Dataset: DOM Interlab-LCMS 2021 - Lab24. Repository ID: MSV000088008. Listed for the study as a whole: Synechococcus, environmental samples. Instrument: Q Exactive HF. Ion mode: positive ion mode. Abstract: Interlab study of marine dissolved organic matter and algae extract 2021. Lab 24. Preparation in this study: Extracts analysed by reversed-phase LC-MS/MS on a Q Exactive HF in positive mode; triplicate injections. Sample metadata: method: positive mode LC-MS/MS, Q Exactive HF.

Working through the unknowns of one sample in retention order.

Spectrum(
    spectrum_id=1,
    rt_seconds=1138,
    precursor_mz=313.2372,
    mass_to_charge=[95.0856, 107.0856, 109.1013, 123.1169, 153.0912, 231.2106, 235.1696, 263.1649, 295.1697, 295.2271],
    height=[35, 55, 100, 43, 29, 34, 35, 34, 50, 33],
    annotation=["C7H11+", "C8H11+", "C8H13+", "C9H15+", "C9H13O2+", "C17H27+ (loss of CH6O4)", "C15H23O2+ (loss of C3H10O2)", "", "", "C18H31O3+ (loss of H2O)"]
)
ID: C18H33O4+; most likely C18H32O4 as [M+H]+. No structure assigned. (p = 0.77)

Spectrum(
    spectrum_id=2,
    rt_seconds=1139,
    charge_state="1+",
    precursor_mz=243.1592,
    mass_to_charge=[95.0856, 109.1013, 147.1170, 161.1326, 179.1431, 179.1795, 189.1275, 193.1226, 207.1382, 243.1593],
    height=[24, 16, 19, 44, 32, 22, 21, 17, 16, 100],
    annotation=["C7H11+", "C8H13+", "C11H15+ (loss of C2H8O4)", "C12H17+ (loss of CH6O4)", "C12H19O+ (loss of CH2O2 + H2O)", "", "C13H17O+ (loss of 3 H2O)", "C12H17O2+ (loss of CH6O2)", "C13H19O2+ (loss of 2 H2O)", "precursor"]
)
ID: C13H23O4+; most likely C13H22O4 as [M+H]+. No structure assigned. (p = 0.93)

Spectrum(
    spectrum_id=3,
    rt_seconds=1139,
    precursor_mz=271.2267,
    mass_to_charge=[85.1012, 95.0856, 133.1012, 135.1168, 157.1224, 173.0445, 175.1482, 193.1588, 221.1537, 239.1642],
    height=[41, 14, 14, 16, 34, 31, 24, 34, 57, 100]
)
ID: Best ion formula, uncertain: C16H31O3+. Another ion of the same compound would help confirm this.

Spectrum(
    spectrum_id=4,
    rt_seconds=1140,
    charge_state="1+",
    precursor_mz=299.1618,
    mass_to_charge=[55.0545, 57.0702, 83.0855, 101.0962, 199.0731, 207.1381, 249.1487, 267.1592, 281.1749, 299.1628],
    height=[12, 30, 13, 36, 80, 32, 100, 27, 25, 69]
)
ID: Composition C12H28O6P+; not identified further.

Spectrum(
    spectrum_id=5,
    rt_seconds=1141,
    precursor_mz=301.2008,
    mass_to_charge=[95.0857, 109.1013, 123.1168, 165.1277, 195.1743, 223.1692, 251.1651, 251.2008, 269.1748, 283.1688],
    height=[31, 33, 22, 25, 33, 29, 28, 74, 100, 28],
    annotation=["C7H11+", "C8H13+", "C9H15+", "C11H17O+", "C13H23O+", "C14H23O2+ (loss of C2H6O3)", "C15H23O3+ (loss of CH6O2)", "", "C15H25O4+ (loss of CH4O)", ""]
)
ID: Best ion formula, uncertain: C16H29O5+. (p = 0.72)

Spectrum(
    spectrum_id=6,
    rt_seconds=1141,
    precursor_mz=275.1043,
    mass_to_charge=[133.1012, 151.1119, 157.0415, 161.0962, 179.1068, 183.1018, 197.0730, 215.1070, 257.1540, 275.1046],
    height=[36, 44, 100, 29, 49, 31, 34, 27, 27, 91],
    annotation=["C10H13+", "C10H15O+", "C8H10ClO+", "C11H13O+", "C11H15O2+ (loss of C2H5ClO2)", "C10H15O3+ (loss of C3H5ClO)", "C11H14ClO+ (loss of C2H6O3)", "", "", "precursor"]
)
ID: Best ion formula, uncertain: C13H20ClO4+. This spectrum alone may not be enough to confirm it. (p = 0.62)

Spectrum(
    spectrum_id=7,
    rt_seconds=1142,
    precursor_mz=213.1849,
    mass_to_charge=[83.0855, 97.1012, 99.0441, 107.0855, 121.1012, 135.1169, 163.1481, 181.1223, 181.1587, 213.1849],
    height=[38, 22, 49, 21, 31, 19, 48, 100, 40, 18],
    annotation=["C6H11+", "C7H13+", "C5H7O2+", "C8H11+", "", "C10H15+ (loss of C3H10O2)", "C12H19+ (loss of CH6O2)", "", "C12H21O+ (loss of CH4O)", "precursor"]
)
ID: C13H25O2+; most likely C13H24O2 as [M+H]+. No structure assigned. (p = 0.85)

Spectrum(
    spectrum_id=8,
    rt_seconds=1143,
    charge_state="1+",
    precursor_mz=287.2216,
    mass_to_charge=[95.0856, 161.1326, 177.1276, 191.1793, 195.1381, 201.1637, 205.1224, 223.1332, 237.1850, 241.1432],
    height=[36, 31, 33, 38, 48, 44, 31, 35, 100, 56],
    annotation=["C7H11+", "", "", "C14H23+ (loss of C2H8O4)", "", "C15H21+ (loss of CH10O4)", "", "", "C15H25O2+ (loss of CH6O2)", ""]
)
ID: Best ion formula, uncertain: C16H31O4+. Another ion of the same compound would help confirm this. (p = 0.56)
